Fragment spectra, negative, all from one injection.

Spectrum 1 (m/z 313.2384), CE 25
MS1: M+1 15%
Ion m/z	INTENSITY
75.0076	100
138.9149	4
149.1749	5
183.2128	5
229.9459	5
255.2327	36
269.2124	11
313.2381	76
Ion C18H33O4-, likely [M-H]- of C18H34O4; structure open. It comes off at 16.7 min.

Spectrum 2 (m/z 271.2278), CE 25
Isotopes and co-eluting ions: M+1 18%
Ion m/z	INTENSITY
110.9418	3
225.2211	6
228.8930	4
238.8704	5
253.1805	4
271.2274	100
Ion formula C16H31O3-; adduct and structure open. It comes off at 16.7 min.

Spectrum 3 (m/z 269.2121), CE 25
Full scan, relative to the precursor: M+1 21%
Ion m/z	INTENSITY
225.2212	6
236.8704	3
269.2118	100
Best ion formula, uncertain: C16H29O3-. This scan alone may not settle the call. It comes off at 16.7 min.
Assigned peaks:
- 269.2118: C16H29O3- precursor
- 225.2212: C15H29O- (loss of CO2)

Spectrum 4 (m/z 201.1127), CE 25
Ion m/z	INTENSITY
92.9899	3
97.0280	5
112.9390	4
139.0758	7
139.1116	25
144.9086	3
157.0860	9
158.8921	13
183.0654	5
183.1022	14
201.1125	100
Best ion formula, uncertain: C10H17O4-. This scan alone may not settle the call. The spectrum may be mixed. It comes off at 16.7 min.

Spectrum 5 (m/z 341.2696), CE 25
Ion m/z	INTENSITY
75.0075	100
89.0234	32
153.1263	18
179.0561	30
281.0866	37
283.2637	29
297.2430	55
Best ion formula, uncertain: C20H37O4-. This ion alone may not settle the call. The spectrum may be mixed. It comes off at 16.7 min.

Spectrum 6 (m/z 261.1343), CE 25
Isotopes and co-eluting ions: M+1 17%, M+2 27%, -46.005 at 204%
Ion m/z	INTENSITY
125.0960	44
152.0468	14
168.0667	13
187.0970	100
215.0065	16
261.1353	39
Best ion formula, uncertain: C12H21O6-. It comes off at 16.7 min.
Assigned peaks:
- 261.1353: C12H21O6- precursor
- 187.0970: C9H15O4- (loss of C3H6O2)

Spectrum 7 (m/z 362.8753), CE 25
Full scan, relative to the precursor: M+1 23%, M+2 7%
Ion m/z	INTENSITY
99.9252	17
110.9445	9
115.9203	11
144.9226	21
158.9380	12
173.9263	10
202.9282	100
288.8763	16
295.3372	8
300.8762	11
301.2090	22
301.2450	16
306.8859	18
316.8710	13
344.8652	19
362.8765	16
Likely inorganic or metal-containing ion. It comes off at 16.7 min.

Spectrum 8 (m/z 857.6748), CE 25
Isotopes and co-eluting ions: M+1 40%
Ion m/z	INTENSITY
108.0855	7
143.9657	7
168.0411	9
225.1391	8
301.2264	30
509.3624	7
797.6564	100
Ion formula C48H94N2O8P-; adduct and structure open. It comes off at 16.7 min.

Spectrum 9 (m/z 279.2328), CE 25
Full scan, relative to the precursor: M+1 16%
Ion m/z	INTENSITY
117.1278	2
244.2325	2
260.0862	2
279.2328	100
Best ion formula, uncertain: C18H31O2-. Possibly formed in the source. It comes off at 16.7 min.

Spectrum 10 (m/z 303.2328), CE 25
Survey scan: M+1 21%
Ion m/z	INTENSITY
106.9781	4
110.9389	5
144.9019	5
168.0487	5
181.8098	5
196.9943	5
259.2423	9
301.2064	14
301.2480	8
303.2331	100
Best ion formula, uncertain: C20H31O2-. This scan alone may not settle the call. It comes off at 16.7 min.

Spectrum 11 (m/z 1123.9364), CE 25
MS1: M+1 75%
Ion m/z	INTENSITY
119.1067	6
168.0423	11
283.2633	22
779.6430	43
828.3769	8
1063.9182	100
Best ion formula, uncertain: C66H128N2O9P-. It comes off at 16.7 min.

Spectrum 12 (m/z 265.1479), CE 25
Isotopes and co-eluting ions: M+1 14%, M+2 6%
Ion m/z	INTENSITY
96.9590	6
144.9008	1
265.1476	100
Best ion formula, uncertain: C12H25O4S-. This scan alone may not settle the call. It comes off at 16.8 min.

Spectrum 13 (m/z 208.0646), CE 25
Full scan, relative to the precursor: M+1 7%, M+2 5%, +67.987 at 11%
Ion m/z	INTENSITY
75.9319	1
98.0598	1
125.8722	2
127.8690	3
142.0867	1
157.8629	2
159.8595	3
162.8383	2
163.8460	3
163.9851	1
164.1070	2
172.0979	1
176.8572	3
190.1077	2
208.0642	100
Likely inorganic or metal-containing ion. It comes off at 16.8 min.

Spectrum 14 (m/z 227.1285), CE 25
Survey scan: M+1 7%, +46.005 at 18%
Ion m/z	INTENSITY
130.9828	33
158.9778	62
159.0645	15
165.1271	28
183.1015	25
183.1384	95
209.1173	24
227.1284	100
A weak lead: FA 12:2;O2, C12H20O4, [M-H]-. It comes off at 16.8 min.

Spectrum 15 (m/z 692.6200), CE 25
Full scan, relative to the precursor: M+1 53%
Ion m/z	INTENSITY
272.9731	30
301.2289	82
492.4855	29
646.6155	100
Ion formula C43H82NO5-; adduct and structure open. Much of the strong signal is not assigned to this ion. It comes off at 16.8 min.

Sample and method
Organism: Mus musculus
Mass spectrometer: Thermo Q Exactive Plus Orbitrap
Study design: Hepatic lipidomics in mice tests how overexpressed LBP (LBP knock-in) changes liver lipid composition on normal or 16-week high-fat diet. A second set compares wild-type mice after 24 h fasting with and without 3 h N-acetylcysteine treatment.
Genotype: wild type
Method: negative mode, reversed phase C18
Treatment: 24 h fasting, no NAC
Material: liver
Sample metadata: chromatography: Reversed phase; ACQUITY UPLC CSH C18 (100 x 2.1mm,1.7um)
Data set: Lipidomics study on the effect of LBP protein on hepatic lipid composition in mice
